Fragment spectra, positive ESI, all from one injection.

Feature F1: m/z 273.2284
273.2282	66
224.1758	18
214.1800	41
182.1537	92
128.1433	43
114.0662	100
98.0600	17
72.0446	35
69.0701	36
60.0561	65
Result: Ranked ion formulas (unconfirmed): C13H29N4O2+ 0.71. Top candidate: [M+H]+ of C13H28N4O2. Under C13H29N4O2+: assigned ions: 224.1758 C12H22N3O+, 214.1800 C12H24NO2+, 182.1537 C11H20NO+, 128.1433 C8H18N+, 114.0662 C4H8N3O+, 98.0600 C5H8NO+, 72.0446 C3H6NO+, 69.0701 C5H9+. Observed at 3.5 min.

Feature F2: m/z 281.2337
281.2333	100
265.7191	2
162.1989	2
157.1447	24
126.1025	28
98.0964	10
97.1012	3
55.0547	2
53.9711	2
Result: Best ion formula, uncertain: C15H29N4O+. Another ion of the same compound would help confirm this. Confidence 0.67. Observed at 3.6 min.
Peaks: 281.2333: C15H29N4O+ (precursor); 157.1447: C7H17N4+; 126.1025: C6H12N3+; 98.0964: C6H12N+; 97.1012: C7H13+; 55.0547: C4H7+

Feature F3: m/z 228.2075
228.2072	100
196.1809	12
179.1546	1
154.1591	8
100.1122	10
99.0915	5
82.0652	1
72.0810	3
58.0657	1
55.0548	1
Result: Likely formula C12H25N3O ([M+H]+, ion C12H26N3O+). Confidence 0.71. Observed at 3.9 min.
Peaks: 228.2072: C12H26N3O+ (precursor); 196.1809: C11H22N3+ loss of CH4O; 179.1546: C11H19N2+ loss of CH7NO; 154.1591: C10H20N+ loss of C2H6N2O; 100.1122: C6H14N+; 99.0915: C5H11N2+; 82.0652: C5H8N+; 72.0810: C4H10N+; 58.0657: C3H8N+; 55.0548: C4H7+

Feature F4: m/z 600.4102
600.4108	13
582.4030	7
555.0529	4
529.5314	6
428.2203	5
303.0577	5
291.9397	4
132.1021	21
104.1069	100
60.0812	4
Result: Ranked ion formulas (unconfirmed): C32H58NO9+ 0.86. Top candidate: [M+H]+ of C32H57NO9. Under C32H58NO9+: peaks explained: 132.1021 C6H14NO2+, 104.1069 C5H14NO+, 60.0812 C3H10N+. Observed at 4.9 min.

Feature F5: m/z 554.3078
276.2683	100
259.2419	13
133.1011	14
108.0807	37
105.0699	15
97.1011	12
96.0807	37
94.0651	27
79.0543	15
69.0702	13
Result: Low-mass fragments fit 133.1011 C10H13+, 108.0807 C7H10N+, 105.0699 C8H9+, 97.1011 C7H13+, 96.0807 C6H10N+, 94.0651 C6H8N+, 79.0543 C6H7+, 69.0702 C5H9+. Ranked ion formulas (unconfirmed): C25H49NO10P+ 0.24. Observed at 5.3 min.

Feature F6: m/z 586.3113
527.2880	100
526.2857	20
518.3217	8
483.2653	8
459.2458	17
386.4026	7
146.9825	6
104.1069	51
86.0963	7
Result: Low-mass fragments fit 104.1069 C5H14NO+, 86.0963 C5H12N+. Observed at 6.3 min.

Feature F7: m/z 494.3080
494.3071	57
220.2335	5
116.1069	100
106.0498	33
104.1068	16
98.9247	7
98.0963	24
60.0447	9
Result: Low-mass fragments fit 116.1069 C6H14NO+, 106.0498 C3H8NO3+, 104.1068 C5H14NO+, 98.0963 C6H12N+, 60.0447 C2H6NO+. Ranked ion formulas (unconfirmed): C25H45NNaO7+ 0.20. Observed at 6.4 min.

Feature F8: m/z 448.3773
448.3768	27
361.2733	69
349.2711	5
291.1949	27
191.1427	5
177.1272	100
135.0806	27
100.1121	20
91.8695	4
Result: Ranked ion formulas (unconfirmed): C28H50NO3+ 0.62. Top candidate: [M+H]+ of C28H49NO3. Under C28H50NO3+: assigned ions: 361.2733 C23H37O3+, 291.1949 C18H27O3+, 191.1427 C13H19O+, 177.1272 C12H17O+, 135.0806 C9H11O+, 100.1121 C6H14N+. Observed at 6.5 min.

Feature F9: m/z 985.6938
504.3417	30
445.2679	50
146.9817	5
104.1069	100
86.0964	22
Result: Best ion formula, uncertain: C48H104N2NaO12P2+. Confidence 0.84. Observed at 6.5 min.
Peaks: 504.3417: C24H52NNaO6P+; 104.1069: C5H14NO+; 86.0964: C5H12N+

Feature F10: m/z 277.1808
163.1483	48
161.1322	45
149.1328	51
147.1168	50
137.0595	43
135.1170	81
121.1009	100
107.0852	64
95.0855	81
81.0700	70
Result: Best ion formula, uncertain: C17H25O3+. Confidence 0.79. Observed at 7.2 min.
Peaks: 163.1483: C12H19+; 161.1322: C12H17+; 149.1328: C11H17+; 147.1168: C11H15+; 137.0595: C8H9O2+; 135.1170: C10H15+; 121.1009: C9H13+; 107.0852: C8H11+; 95.0855: C7H11+; 81.0700: C6H9+

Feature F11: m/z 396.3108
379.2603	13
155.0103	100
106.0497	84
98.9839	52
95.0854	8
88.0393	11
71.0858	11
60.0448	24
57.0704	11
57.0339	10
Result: Best ion formula, uncertain: C23H42NO4+. Some main peaks are unassigned, so the spectrum may be mixed. Observed at 7.4 min.

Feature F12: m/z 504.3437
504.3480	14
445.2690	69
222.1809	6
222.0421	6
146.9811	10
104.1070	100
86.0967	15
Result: A weak lead: LPC O-16:0, C24H52NO6P, [M+Na]+. Confidence 0.64. Observed at 8.3 min.
Peaks: 504.3480: C24H52NNaO6P+ (precursor); 445.2690: C21H43NaO6P+ loss of C3H9N; 146.9811: C2H5NaO4P+; 104.1070: C5H14NO+; 86.0967: C5H12N+

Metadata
Source given for the study: environmental samples
Acquired on: Q Exactive
Preparation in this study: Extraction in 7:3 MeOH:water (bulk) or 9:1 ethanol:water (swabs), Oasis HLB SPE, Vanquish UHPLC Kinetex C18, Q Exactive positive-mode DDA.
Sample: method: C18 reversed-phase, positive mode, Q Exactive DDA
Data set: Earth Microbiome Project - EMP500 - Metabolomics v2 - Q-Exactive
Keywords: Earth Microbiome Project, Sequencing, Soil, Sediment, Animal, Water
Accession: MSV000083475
